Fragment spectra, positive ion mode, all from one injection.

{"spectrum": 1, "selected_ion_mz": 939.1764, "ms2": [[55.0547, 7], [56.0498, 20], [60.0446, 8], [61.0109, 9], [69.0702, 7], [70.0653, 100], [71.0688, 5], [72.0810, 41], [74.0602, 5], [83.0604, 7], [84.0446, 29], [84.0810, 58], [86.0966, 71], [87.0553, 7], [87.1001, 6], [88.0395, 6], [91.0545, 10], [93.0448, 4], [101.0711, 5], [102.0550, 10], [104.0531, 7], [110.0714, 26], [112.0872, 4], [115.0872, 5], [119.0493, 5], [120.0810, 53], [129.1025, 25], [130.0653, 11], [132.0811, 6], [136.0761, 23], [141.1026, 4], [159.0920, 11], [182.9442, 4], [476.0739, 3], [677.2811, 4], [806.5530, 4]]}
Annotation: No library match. No confident formula. Small ions: 86.0966 C5H12N+, 84.0810 C5H10N+, 70.0653 C4H8N+. Elutes at 301 s.

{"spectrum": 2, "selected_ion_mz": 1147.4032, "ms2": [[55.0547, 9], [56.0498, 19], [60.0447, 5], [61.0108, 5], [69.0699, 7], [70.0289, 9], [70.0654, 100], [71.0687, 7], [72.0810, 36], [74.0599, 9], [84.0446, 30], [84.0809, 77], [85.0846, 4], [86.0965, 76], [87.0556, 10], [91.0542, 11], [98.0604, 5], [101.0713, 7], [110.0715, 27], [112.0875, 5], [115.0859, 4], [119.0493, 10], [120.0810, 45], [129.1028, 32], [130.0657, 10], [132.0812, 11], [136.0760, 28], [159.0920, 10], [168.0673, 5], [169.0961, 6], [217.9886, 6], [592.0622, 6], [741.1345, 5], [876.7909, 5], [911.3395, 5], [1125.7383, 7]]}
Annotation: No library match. No confident formula. Small ions: 86.0965 C5H12N+, 84.0809 C5H10N+, 70.0654 C4H8N+. Elutes at 300 s.

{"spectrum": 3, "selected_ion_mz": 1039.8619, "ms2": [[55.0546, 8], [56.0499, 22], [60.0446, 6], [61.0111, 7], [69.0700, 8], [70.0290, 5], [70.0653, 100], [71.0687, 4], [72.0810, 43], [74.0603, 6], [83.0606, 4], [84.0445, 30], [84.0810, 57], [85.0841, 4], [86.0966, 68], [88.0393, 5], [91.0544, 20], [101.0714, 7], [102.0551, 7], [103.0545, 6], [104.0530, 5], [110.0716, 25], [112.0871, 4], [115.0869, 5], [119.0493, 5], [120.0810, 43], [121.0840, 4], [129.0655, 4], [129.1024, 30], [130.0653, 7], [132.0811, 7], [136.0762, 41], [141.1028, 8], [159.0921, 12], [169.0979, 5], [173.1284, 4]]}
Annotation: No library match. No confident formula. Small ions: 86.0966 C5H12N+, 84.0810 C5H10N+, 70.0653 C4H8N+. Elutes at 300 s.

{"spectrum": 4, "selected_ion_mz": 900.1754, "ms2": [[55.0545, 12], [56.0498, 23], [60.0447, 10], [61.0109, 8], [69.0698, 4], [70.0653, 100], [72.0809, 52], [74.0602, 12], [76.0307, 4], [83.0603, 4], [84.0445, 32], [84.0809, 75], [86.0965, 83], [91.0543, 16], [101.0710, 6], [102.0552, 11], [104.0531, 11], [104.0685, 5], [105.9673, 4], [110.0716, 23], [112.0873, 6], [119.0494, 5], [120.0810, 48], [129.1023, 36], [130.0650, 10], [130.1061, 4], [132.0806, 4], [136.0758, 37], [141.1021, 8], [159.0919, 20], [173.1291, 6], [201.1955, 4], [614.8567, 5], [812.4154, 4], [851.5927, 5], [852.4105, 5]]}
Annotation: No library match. No confident formula. Small ions: 86.0965 C5H12N+, 84.0809 C5H10N+, 70.0653 C4H8N+. Elutes at 299 s.

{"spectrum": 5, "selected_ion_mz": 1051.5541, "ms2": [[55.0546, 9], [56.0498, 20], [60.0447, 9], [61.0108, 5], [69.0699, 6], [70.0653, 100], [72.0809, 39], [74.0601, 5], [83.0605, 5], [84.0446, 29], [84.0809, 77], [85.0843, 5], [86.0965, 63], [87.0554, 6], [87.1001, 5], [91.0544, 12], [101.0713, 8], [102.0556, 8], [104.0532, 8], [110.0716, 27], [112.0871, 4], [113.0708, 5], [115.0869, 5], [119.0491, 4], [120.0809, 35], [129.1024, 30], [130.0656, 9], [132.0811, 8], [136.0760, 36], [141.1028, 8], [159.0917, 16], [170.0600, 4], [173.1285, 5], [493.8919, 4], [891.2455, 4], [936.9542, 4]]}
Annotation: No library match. No confident formula. Small ions: 86.0965 C5H12N+, 84.0809 C5H10N+, 70.0653 C4H8N+. Elutes at 300 s.

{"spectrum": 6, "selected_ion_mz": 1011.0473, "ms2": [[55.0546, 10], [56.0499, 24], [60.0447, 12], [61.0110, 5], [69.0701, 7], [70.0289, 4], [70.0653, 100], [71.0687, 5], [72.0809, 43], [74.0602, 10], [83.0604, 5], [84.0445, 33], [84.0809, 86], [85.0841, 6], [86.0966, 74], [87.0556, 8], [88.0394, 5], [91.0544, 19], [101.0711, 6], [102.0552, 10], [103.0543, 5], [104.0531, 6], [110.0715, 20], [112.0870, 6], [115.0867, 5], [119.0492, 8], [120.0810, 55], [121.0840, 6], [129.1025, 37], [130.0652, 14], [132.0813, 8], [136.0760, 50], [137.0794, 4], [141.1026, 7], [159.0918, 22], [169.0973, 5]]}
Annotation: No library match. No confident formula. Small ions: 86.0966 C5H12N+, 84.0809 C5H10N+, 70.0653 C4H8N+. Elutes at 300 s.

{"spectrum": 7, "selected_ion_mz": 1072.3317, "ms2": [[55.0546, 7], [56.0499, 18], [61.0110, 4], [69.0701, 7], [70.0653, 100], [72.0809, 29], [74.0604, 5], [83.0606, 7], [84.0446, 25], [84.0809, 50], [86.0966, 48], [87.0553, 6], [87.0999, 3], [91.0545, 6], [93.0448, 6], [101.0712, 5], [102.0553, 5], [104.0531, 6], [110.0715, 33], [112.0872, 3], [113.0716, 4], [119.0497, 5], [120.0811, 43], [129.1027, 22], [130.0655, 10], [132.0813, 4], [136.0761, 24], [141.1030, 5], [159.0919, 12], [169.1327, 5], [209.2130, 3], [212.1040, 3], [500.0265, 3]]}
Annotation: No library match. No confident formula. Small ions: 86.0966 C5H12N+, 84.0809 C5H10N+, 70.0653 C4H8N+. Elutes at 303 s.

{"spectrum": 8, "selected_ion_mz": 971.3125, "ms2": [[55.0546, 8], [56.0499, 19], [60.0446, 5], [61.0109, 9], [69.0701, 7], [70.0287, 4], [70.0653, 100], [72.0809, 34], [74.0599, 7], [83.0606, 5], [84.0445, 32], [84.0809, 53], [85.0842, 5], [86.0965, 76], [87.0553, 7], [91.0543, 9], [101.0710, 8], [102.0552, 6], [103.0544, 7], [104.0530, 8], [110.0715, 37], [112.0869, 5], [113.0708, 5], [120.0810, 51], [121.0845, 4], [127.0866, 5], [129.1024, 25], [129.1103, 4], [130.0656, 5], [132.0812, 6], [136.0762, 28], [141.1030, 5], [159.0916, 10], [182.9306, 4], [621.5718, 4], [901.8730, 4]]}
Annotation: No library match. No confident formula. Small ions: 86.0965 C5H12N+, 84.0809 C5H10N+, 70.0653 C4H8N+. Elutes at 303 s.

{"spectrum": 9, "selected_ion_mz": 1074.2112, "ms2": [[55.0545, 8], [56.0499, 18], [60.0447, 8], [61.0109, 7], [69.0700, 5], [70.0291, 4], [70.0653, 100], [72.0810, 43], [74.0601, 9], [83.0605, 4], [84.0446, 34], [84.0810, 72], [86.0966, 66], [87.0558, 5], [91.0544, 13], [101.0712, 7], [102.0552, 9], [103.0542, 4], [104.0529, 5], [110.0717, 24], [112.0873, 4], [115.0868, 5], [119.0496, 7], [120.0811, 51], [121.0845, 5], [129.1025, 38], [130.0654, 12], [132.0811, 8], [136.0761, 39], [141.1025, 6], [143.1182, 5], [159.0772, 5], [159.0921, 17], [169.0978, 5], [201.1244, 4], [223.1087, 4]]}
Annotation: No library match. No confident formula. Small ions: 86.0966 C5H12N+, 84.0810 C5H10N+, 70.0653 C4H8N+. Elutes at 302 s.

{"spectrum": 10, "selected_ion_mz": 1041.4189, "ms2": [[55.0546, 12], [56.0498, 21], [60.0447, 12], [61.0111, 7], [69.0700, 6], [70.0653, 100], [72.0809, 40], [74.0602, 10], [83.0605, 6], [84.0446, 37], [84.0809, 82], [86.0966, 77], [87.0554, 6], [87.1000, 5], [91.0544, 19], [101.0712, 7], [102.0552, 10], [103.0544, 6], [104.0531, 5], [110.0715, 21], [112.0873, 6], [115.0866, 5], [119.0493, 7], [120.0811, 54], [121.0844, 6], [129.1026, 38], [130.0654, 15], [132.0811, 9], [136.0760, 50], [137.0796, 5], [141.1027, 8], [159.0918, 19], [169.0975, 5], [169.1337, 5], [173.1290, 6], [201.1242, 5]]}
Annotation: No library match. No confident formula. Small ions: 86.0966 C5H12N+, 84.0809 C5H10N+, 70.0653 C4H8N+. Elutes at 303 s.

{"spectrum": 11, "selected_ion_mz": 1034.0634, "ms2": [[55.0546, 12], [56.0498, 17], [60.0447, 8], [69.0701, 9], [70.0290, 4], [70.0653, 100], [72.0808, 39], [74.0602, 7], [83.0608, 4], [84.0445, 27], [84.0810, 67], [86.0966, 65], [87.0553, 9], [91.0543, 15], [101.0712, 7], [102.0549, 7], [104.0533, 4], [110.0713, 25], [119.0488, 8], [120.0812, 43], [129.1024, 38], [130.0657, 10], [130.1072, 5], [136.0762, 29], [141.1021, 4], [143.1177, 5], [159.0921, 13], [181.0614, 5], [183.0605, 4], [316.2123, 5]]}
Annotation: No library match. No confident formula. Small ions: 86.0966 C5H12N+, 84.0810 C5H10N+, 70.0653 C4H8N+. Elutes at 303 s.

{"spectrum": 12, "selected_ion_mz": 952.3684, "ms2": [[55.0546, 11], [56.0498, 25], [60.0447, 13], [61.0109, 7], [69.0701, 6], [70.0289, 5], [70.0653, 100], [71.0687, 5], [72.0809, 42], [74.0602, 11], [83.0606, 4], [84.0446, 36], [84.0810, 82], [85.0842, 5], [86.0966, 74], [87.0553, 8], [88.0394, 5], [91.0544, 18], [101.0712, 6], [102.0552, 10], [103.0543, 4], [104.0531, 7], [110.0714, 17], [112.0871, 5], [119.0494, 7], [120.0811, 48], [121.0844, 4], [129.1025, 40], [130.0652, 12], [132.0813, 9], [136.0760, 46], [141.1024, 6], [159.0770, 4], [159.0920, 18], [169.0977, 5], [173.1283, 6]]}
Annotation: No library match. No confident formula. Small ions: 86.0966 C5H12N+, 84.0810 C5H10N+, 70.0653 C4H8N+. Elutes at 301 s.

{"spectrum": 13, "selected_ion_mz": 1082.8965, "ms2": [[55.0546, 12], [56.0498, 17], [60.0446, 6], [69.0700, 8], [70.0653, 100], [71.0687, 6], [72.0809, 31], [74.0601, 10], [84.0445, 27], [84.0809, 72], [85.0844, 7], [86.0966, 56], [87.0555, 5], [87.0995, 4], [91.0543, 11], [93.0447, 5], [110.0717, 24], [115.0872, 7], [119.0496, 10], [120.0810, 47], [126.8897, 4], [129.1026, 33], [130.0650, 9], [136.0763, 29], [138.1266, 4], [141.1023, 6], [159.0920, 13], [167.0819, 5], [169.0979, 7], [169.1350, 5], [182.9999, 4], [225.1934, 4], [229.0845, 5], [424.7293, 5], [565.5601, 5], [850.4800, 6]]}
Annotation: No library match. No confident formula. Small ions: 86.0966 C5H12N+, 84.0809 C5H10N+, 70.0653 C4H8N+. Elutes at 300 s.

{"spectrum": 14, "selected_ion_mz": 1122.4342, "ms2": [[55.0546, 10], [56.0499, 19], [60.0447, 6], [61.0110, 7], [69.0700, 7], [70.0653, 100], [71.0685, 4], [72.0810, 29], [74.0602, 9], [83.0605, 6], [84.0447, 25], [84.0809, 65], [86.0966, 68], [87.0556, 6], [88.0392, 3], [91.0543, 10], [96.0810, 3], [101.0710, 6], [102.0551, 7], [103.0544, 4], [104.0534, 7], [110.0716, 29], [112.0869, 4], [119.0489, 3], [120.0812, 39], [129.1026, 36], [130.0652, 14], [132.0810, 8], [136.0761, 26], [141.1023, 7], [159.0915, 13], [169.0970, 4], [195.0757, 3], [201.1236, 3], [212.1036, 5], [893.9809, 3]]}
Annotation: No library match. No confident formula. Small ions: 86.0966 C5H12N+, 84.0809 C5H10N+, 70.0653 C4H8N+. Elutes at 302 s.

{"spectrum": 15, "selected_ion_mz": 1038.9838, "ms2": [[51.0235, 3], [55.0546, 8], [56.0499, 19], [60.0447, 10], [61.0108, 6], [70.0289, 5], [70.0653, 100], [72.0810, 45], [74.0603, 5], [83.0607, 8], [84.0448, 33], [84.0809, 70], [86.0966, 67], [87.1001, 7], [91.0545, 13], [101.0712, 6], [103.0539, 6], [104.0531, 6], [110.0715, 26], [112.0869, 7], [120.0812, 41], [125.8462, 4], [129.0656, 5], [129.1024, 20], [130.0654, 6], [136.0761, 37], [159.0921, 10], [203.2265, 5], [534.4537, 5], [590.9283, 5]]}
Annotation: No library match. No confident formula. Small ions: 86.0966 C5H12N+, 84.0809 C5H10N+, 70.0653 C4H8N+. Elutes at 302 s.

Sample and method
Sample origin: Mus musculus
Mass spectrometer: Q Exactive
Sample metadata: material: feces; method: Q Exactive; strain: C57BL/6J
Dataset: Hyperglycemic Gut Antibiotic Resilience
